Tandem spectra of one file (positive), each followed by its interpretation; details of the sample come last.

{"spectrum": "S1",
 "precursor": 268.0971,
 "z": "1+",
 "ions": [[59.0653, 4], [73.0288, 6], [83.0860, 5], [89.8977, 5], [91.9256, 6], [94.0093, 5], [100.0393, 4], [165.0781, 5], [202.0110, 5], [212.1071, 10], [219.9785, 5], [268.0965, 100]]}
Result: Tentative composition C16H14NO3+. RT 344 s.

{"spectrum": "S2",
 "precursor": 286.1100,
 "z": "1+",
 "ions": [[268.0966, 100, "C16H14NO3+"], [269.0999, 21], [286.1070, 28, "precursor"]]}
Result: Likely Coumarin 343, O=C(O)c1cc2cc3c4c(c2oc1=O)CCCN4CCC3 (C16H15NO4, [M+H]+). Class: Coumarins and derivatives. RT 280 s.
Ranked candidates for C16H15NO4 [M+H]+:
Coumarin 343, O=C(O)c1cc2cc3c4c(c2oc1=O)CCCN4CCC3 82%
something else 18%

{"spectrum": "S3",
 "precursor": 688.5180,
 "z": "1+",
 "ions": [[57.0704, 28, "C4H9+"], [59.0497, 6, "C3H7O+"], [71.0859, 31, "C5H11+"], [73.0288, 7, "C3H5O2+"], [85.1013, 12, "C6H13+"], [87.0441, 11, "C4H7O2+"], [89.0597, 100, "C4H9O2+"], [117.0912, 10, "C6H13O2+"], [133.0859, 43, "C6H13O3+"], [177.1121, 9, "C8H17O4+"], [234.2655, 6], [268.2421, 7], [414.0899, 6], [494.0502, 7], [647.2522, 6], [656.7517, 8]]}
Result: [M+NH4]+ of C34H70O12; a weak lead is CCCCCCCCCCCCOCCOCCOCCOCCOCCOCCOCCOCCOCCOCCOCCO or something close to it. Class: Organooxygen compounds. RT 327 s.
Ranked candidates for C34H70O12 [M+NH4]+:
CCCCCCCCCCCCOCCOCCOCCOCCOCCOCCOCCOCCOCCOCCOCCO 55%
something else 45%

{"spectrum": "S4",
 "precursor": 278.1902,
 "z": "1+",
 "ions": [[58.0657, 4, "C3H8N+"], [80.9481, 37], [84.0808, 10, "C5H10N+"], [90.9767, 5], [91.0543, 30, "C7H7+"], [92.0578, 2], [105.0700, 27, "C8H9+"], [117.0699, 29, "C9H9+"], [124.0869, 4], [149.0235, 6], [155.0860, 8, "C12H11+"], [156.0111, 6], [178.0782, 2], [179.0844, 4, "C14H11+"], [191.0854, 12, "C15H11+"], [204.0443, 12], [205.1012, 4, "C16H13+"], [213.9230, 2], [218.1093, 5, "C17H14+•"], [233.1326, 35, "C18H17+"], [234.1363, 8], [278.1899, 100, "precursor"]]}
Result: Ion formula C20H24N+; adduct and structure open. Class: Dibenzocycloheptenes. RT 285 s.

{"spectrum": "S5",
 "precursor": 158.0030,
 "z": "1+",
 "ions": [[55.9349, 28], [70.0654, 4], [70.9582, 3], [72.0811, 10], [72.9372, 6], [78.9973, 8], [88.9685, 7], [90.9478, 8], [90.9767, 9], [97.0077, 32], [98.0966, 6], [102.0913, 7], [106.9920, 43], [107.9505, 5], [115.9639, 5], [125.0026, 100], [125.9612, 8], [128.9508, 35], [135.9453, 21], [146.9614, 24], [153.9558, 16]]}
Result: Not annotated. RT 237 s.

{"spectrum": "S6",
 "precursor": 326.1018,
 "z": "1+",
 "ions": [[51.9841, 6], [64.9778, 8], [110.9675, 8], [115.9243, 8], [151.8531, 8], [205.1608, 7], [211.7716, 7], [263.7617, 7], [270.0772, 7, "C15H12NO4+"], [282.0753, 32, "C16H12NO4+"], [297.1065, 7], [298.0707, 47, "C16H12NO5+"], [326.1017, 100, "precursor"]]}
Result: Tentative composition C18H16NO5+. A better scan would help confirm this. RT 131 s.

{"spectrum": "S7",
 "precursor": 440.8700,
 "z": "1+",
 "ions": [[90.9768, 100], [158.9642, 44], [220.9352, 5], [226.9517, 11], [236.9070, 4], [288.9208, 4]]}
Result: Likely inorganic or metal-containing ion. RT 16 s.

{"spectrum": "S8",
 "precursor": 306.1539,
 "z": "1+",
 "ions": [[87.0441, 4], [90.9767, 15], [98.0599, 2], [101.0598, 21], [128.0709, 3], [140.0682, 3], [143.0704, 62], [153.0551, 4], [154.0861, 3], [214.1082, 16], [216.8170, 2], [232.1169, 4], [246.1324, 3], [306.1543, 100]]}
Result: Candidate ion formulas, none certain: C13H24NO7+ 0.71. Assuming C13H24NO7+: assigned ions: 246.1324 C11H20NO5+, 232.1169 C10H18NO5+, 214.1082 C10H16NO4+, 154.0861 C8H12NO2+, 153.0551 C8H9O3+, 143.0704 C7H11O3+, 101.0598 C5H9O2+, 87.0441 C4H7O2+. RT 45 s.

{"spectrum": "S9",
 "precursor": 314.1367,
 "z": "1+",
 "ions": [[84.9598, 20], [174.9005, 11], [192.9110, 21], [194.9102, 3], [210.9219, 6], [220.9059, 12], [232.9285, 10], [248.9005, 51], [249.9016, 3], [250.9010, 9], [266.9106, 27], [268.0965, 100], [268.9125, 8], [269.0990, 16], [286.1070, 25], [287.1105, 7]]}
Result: [M+H]+ of C18H19NO4; a weak lead is Coumarin 314, CCOC(=O)c1cc2cc3c4c(c2oc1=O)CCCN4CCC3 or something close to it. Some main peaks are unassigned, so the spectrum may be mixed. RT 477 s.

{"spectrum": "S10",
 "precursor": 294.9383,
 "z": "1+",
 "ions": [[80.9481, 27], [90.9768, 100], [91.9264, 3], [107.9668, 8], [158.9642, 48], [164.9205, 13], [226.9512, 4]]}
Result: Likely inorganic or metal-containing ion. RT 17 s.

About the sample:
Acquired on: Q Exactive
Preparation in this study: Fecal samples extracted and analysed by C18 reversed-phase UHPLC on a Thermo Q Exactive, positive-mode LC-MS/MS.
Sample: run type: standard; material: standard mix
Title: ONR MouseStudy
Tags: Sleep Disruption
Repository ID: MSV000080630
